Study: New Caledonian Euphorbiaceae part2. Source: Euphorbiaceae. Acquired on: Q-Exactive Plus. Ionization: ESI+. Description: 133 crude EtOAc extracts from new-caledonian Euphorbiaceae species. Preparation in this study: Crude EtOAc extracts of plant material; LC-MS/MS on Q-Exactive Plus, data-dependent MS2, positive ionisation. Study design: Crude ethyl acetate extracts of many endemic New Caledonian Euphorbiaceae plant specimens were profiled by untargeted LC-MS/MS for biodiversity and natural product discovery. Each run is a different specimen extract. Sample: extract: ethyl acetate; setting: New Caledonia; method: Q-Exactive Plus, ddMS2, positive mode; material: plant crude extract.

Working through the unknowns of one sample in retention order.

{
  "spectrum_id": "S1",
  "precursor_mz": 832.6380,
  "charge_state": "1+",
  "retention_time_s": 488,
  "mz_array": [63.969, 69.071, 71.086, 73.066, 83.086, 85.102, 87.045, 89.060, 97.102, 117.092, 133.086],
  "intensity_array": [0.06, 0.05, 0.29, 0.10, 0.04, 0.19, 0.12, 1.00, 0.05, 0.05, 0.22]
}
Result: Fragments with one fitting formula: 133.086 C6H13O3+, 89.060 C4H9O2+, 87.045 C4H7O2+, 85.102 C6H13+. Commonly read as 133.086 (polyethylene glycol unit), 89.060 (polyethylene glycol unit), though other structures fit. Formula: undetermined. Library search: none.

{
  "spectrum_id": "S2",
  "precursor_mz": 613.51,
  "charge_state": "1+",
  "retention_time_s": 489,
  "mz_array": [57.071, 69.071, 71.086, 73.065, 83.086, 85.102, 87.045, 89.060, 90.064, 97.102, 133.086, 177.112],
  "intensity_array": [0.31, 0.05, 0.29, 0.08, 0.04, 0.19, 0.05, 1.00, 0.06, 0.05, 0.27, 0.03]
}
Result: C32H70NO9+; most likely C32H66O9 as [M+NH4]+. No structure assigned. The selected precursor is its M+1 isotope peak.

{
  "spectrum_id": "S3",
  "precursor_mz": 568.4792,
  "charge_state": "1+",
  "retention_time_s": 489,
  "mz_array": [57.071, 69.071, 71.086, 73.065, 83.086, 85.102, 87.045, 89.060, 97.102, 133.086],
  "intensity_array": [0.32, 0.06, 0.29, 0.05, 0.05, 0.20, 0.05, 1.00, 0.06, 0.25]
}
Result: Fragments with one fitting formula: 133.086 C6H13O3+, 97.102 C7H13+, 89.060 C4H9O2+, 87.045 C4H7O2+, 85.102 C6H13+, 73.065 C4H9O+, 71.086 C5H11+. Commonly read as 133.086 (polyethylene glycol unit), 89.060 (polyethylene glycol unit), though other structures fit. Formula: undetermined. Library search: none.

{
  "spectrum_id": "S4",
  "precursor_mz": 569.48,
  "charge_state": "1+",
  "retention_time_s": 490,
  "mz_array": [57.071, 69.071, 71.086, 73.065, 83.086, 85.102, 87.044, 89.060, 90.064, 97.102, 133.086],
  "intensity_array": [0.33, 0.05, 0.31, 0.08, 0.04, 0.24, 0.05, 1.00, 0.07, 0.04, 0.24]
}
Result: Tentatively CCCCCCCCCCCCOCCOCCOCCOCCOCCOCCOCCOCCCC or a related isomer (C30H62O8, [M+NH4]+). The selected precursor is its M+1 isotope peak.

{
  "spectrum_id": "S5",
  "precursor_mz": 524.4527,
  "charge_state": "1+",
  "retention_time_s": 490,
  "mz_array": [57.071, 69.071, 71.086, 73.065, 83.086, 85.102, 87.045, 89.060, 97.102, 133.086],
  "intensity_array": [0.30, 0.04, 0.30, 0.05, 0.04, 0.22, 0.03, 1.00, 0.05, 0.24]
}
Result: Fragments with one fitting formula: 133.086 C6H13O3+, 89.060 C4H9O2+, 85.102 C6H13+, 71.086 C5H11+. Commonly read as 133.086 (polyethylene glycol unit), 89.060 (polyethylene glycol unit), though other structures fit. Formula: undetermined. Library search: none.

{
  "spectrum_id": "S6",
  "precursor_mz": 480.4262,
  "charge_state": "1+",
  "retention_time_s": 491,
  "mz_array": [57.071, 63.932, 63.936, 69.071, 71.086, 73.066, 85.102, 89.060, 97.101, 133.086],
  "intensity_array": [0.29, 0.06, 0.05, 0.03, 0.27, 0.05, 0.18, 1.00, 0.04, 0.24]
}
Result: Fragments with one fitting formula: 133.086 C6H13O3+, 89.060 C4H9O2+, 85.102 C6H13+, 71.086 C5H11+. Commonly read as 133.086 (polyethylene glycol unit), 89.060 (polyethylene glycol unit), though other structures fit. Formula: undetermined. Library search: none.

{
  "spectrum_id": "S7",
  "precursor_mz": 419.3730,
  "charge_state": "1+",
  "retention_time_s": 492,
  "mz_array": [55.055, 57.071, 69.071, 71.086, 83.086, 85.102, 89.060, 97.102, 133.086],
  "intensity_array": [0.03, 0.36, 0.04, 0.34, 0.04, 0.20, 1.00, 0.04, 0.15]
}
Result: Fragments with one fitting formula: 133.086 C6H13O3+, 89.060 C4H9O2+, 85.102 C6H13+, 71.086 C5H11+. Commonly read as 89.060 (polyethylene glycol unit), though other structures fit. Formula: undetermined. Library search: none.

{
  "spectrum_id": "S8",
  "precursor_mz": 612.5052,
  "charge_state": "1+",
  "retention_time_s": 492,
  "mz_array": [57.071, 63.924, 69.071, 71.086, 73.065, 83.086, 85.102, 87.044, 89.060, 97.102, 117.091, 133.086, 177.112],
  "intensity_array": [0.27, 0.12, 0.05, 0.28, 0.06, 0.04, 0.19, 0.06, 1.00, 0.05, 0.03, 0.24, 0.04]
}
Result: Fragments with one fitting formula: 133.086 C6H13O3+, 97.102 C7H13+, 89.060 C4H9O2+, 87.044 C4H7O2+, 85.102 C6H13+, 73.065 C4H9O+, 71.086 C5H11+. Commonly read as 133.086 (polyethylene glycol unit), 89.060 (polyethylene glycol unit), though other structures fit. Formula: undetermined. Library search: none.

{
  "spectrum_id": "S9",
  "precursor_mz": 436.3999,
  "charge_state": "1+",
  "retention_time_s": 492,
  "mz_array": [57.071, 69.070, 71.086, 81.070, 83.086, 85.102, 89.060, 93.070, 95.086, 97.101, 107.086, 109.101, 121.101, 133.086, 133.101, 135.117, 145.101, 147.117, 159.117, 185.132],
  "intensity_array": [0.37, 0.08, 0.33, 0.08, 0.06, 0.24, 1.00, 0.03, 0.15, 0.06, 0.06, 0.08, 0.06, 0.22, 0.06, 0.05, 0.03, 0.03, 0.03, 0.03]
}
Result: Fragments with one fitting formula: 135.117 C10H15+, 133.101 C10H13+, 133.086 C6H13O3+, 109.101 C8H13+, 107.086 C8H11+, 97.101 C7H13+, 95.086 C7H11+, 89.060 C4H9O2+, 85.102 C6H13+, 83.086 C6H11+, 81.070 C6H9+, 71.086 C5H11+, 69.070 C5H9+. Commonly read as 133.086 (polyethylene glycol unit), 89.060 (polyethylene glycol unit), though other structures fit. Formula: undetermined. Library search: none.

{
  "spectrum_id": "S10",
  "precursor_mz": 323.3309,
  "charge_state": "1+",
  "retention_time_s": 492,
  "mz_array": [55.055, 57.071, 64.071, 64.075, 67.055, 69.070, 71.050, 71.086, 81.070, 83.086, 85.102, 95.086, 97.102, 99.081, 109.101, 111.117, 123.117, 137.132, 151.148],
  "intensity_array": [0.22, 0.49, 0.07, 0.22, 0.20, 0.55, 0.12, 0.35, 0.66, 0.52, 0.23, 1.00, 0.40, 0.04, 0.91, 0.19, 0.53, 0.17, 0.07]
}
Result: Fragments with one fitting formula: 151.148 C11H19+, 137.132 C10H17+, 123.117 C9H15+, 111.117 C8H15+, 109.101 C8H13+, 97.102 C7H13+, 95.086 C7H11+, 85.102 C6H13+, 83.086 C6H11+, 81.070 C6H9+, 71.086 C5H11+, 71.050 C4H7O+, 69.070 C5H9+, 67.055 C5H7+. Formula: undetermined. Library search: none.

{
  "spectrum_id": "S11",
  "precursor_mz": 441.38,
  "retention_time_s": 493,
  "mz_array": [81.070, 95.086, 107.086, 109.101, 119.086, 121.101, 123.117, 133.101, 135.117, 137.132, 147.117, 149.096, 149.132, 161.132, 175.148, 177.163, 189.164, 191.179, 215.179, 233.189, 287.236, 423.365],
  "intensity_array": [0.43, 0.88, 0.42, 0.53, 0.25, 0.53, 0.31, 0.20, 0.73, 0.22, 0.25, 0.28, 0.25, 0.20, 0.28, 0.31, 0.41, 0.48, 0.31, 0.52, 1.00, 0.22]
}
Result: Fragments with one fitting formula: 161.132 C12H17+, 149.132 C11H17+, 149.096 C10H13O+, 147.117 C11H15+, 137.132 C10H17+, 135.117 C10H15+, 133.101 C10H13+, 123.117 C9H15+, 119.086 C9H11+, 109.101 C8H13+, 107.086 C8H11+, 95.086 C7H11+, 81.070 C6H9+. Formula: undetermined. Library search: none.

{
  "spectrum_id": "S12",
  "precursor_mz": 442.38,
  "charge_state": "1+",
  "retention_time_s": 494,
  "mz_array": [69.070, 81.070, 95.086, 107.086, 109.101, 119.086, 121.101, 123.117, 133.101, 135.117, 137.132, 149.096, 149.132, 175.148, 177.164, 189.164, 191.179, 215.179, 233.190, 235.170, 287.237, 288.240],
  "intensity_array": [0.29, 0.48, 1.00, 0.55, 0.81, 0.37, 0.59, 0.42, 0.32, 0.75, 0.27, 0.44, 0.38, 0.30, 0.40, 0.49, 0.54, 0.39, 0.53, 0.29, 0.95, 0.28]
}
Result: Fragments with one fitting formula: 149.132 C11H17+, 149.096 C10H13O+, 135.117 C10H15+, 133.101 C10H13+, 123.117 C9H15+, 119.086 C9H11+, 109.101 C8H13+, 107.086 C8H11+, 95.086 C7H11+, 81.070 C6H9+, 69.070 C5H9+. Formula: undetermined. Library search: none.

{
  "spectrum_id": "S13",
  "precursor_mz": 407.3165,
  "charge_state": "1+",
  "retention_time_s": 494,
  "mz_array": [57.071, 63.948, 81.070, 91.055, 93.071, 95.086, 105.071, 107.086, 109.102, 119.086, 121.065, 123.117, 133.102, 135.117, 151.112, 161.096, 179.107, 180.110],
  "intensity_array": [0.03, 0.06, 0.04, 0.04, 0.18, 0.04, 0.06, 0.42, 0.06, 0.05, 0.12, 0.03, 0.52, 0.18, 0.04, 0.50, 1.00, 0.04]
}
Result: Fragments with one fitting formula: 135.117 C10H15+, 133.102 C10H13+, 121.065 C8H9O+, 109.102 C8H13+, 107.086 C8H11+, 105.071 C8H9+, 93.071 C7H9+. Formula: undetermined. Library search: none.

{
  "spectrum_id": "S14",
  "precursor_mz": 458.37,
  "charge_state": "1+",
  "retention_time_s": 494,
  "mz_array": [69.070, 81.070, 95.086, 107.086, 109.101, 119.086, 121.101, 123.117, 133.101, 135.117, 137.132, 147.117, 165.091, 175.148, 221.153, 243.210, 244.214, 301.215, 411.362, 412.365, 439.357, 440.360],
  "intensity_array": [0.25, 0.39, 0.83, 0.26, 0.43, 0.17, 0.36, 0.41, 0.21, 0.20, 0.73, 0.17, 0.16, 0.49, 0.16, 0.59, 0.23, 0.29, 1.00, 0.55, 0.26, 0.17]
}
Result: Tentative composition C30H49O3+. The selected precursor is its M+1 isotope peak.

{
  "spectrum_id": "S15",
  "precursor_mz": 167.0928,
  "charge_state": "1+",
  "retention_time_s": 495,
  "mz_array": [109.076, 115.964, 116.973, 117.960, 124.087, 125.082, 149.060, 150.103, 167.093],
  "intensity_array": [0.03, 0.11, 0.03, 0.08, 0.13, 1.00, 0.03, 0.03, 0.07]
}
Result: Fragments with one fitting formula: 125.082 C5H9N4+, 124.087 C6H10N3+. Formula: undetermined. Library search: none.

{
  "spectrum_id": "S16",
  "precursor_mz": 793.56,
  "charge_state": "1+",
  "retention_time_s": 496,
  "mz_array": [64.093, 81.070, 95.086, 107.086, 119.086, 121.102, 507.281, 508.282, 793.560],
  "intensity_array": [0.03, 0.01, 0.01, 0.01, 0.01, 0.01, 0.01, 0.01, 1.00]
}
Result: Fragments with one fitting formula: 119.086 C9H11+, 107.086 C8H11+, 95.086 C7H11+, 81.070 C6H9+. Formula: undetermined. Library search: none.

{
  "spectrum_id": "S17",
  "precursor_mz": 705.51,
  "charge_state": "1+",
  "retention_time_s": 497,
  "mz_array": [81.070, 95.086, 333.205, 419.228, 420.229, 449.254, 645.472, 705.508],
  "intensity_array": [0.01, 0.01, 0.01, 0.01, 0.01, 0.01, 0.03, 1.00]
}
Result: Fragments with one fitting formula: 95.086 C7H11+, 81.070 C6H9+. Formula: undetermined. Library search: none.

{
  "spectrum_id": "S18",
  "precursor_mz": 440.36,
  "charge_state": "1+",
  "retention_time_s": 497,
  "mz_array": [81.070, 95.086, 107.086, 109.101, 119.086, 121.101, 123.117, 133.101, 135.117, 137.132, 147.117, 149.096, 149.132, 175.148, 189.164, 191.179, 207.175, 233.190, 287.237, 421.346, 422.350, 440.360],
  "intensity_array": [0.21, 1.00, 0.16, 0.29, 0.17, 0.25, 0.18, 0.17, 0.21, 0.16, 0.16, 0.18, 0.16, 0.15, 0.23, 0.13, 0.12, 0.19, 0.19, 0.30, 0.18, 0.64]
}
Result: Fragments with one fitting formula: 149.132 C11H17+, 149.096 C10H13O+, 147.117 C11H15+, 137.132 C10H17+, 135.117 C10H15+, 133.101 C10H13+, 123.117 C9H15+, 119.086 C9H11+, 109.101 C8H13+, 107.086 C8H11+, 95.086 C7H11+, 81.070 C6H9+. Formula: undetermined. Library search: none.

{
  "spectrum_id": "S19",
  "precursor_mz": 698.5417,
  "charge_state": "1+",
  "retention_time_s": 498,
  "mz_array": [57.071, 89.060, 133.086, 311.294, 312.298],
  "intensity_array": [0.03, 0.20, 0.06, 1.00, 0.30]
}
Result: Fragments with one fitting formula: 133.086 C6H13O3+, 89.060 C4H9O2+. Commonly read as 89.060 (polyethylene glycol unit), though other structures fit. Formula: undetermined. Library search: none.

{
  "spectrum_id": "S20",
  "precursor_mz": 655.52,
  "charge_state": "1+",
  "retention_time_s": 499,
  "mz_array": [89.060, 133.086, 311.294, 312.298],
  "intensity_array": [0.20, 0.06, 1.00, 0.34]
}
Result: Tentative composition C34H72NO10+. The selected precursor is its M+1 isotope peak.

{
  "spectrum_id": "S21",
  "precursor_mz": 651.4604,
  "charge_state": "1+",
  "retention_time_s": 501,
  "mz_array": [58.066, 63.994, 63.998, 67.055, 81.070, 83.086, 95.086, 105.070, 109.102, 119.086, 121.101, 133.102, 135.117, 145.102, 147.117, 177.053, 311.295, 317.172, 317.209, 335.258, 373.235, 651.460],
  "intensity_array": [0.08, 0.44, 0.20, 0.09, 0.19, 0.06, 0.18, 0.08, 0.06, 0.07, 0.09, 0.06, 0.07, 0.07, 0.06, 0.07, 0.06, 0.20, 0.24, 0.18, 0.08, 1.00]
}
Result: Fragments with one fitting formula: 147.117 C11H15+, 145.102 C11H13+, 135.117 C10H15+, 133.102 C10H13+, 119.086 C9H11+, 109.102 C8H13+, 105.070 C8H9+, 95.086 C7H11+, 83.086 C6H11+, 81.070 C6H9+, 67.055 C5H7+. Formula: undetermined. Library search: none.

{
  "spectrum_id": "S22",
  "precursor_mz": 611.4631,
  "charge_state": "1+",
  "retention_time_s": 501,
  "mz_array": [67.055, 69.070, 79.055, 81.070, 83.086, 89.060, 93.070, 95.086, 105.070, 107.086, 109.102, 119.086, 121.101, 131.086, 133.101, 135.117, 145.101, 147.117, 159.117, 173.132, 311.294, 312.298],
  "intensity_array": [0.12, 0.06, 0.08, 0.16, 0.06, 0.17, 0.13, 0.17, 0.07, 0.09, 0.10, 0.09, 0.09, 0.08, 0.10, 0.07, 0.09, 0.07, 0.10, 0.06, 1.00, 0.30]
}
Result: Fragments with one fitting formula: 159.117 C12H15+, 147.117 C11H15+, 145.101 C11H13+, 135.117 C10H15+, 133.101 C10H13+, 131.086 C10H11+, 119.086 C9H11+, 109.102 C8H13+, 107.086 C8H11+, 105.070 C8H9+, 95.086 C7H11+, 93.070 C7H9+, 89.060 C4H9O2+, 83.086 C6H11+, 81.070 C6H9+, 79.055 C6H7+, 69.070 C5H9+, 67.055 C5H7+. Commonly read as 89.060 (polyethylene glycol unit), though other structures fit. Formula: undetermined. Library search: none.
